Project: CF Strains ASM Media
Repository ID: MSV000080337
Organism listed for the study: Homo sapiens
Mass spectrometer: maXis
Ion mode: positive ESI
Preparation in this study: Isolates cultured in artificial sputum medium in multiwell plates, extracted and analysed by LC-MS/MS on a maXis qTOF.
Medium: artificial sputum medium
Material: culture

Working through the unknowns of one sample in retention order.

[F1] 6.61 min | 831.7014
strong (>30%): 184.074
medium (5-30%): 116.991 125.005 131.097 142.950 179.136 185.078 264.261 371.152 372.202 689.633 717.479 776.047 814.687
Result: A weak lead: SM 42:1;O3, C47H95N2O7P, [M+H]+. This scan alone may not settle the call. Confidence 0.65.

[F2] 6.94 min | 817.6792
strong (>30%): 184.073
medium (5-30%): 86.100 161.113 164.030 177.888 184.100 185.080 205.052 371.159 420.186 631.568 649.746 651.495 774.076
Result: Probably PC O-38:2, C46H90NO7P, as [M+NH4]+. Confidence 0.75.
Assigned peaks: 184.073 C5H15NO4P+; 185.080 C9H13O4+

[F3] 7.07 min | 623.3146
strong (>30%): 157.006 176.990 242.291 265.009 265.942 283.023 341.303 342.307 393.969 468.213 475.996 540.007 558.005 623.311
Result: Best ion formula, uncertain: C27H53NaO12P+. This ion alone may not settle the call.

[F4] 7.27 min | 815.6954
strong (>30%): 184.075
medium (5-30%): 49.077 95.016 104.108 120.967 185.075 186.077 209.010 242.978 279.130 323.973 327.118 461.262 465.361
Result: Probably SM 42:1;O2, C47H95N2O6P, as [M+H]+. Confidence 0.75.
Assigned peaks: 104.108 C5H14NO+; 120.967 C2H2O4P+

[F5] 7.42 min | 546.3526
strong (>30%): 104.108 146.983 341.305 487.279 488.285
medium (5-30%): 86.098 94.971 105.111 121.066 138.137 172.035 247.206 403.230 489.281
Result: Probably LPC 18:0, C26H54NO7P, as [M+Na]+. Confidence 0.73.
Assigned peaks: 86.098 C5H12N+; 104.108 C5H14NO+; 121.066 C8H9O+; 247.206 C17H27O+; 341.305 C21H41O3+; 487.279 C23H45NaO7P+ loss of C3H9N

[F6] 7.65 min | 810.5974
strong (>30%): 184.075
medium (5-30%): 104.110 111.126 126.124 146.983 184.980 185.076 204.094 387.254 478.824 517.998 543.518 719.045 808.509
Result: Likely formula C46H84NO8P ([M+H]+, ion C46H85NO8P+). Likely class: Glycerophospholipids. Confidence 0.75.
Assigned peaks: 146.983 C4H4O4P+; 543.518 C37H67O2+

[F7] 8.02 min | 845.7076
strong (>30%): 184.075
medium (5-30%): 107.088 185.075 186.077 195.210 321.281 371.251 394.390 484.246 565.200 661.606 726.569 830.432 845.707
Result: A weak lead: PC O-40:2, C48H94NO7P, [M+NH4]+. This scan alone may not settle the call. Confidence 0.69.
Assigned peaks: 195.210 C14H27+; 321.281 C21H37O2+; 845.707 C48H98N2O7P+ (precursor)

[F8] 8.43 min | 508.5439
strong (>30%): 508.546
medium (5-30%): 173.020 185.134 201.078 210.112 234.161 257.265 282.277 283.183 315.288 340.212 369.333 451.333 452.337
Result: Best ion formula, uncertain: C34H70NO+. This scan alone may not settle the call.

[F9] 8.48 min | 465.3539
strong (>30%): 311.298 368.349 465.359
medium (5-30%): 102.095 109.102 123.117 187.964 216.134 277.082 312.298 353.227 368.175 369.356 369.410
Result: By mass alone: 123.117 C9H15+, 109.102 C8H13+. No confident formula. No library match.

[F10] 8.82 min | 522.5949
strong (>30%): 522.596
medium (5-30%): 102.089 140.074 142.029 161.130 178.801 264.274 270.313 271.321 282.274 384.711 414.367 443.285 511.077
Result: Best ion formula, uncertain: C36H76N+. This scan alone may not settle the call.

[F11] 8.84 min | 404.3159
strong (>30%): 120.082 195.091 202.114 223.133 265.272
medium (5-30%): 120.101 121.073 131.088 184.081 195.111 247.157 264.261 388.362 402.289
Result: Best ion formula, uncertain: C25H42NO3+.

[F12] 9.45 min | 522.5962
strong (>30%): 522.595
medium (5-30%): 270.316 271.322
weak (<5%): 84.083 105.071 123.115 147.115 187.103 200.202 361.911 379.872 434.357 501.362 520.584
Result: Best ion formula, uncertain: C36H76N+.

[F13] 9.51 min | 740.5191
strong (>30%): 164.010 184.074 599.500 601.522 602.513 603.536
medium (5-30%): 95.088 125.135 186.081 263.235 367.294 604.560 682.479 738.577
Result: Best ion formula, uncertain: C41H75NO8P+. Confidence 0.58.
Assigned peaks: 164.010 C4H7NO4P+; 263.235 C18H31O+; 599.500 C39H67O4+; 601.522 C39H69O4+; 602.513 C38H68NO4+; 603.536 C39H71O4+; 682.479 C38H69NO7P+ loss of C3H6O

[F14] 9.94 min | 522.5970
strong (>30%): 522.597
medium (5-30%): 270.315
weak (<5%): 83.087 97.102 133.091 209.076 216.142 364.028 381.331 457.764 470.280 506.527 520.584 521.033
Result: Best ion formula, uncertain: C36H76N+.

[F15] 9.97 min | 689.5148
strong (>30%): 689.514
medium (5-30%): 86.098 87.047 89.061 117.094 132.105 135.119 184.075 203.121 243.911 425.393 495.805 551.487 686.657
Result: By mass alone: 89.061 C4H9O2+, 86.098 C5H12N+. No confident formula. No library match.
